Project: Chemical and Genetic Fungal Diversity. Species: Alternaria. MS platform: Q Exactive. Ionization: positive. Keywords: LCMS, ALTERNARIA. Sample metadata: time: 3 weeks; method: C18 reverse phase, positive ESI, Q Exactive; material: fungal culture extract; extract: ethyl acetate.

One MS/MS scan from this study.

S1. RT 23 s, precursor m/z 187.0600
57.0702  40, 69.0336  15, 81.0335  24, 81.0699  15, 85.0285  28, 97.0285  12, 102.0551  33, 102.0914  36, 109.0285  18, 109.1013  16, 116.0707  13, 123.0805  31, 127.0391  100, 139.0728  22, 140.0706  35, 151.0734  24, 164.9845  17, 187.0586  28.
Tentative composition C8H11O5+.
Assigned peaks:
- 187.0586 precursor
- 127.0391 C6H7O3+
- 109.0285 C6H5O2+
- 97.0285 C5H5O2+
- 85.0285 C4H5O2+
- 81.0699 C6H9+
- 81.0335 C5H5O+
- 69.0336 C4H5O+
- 57.0702 C4H9+
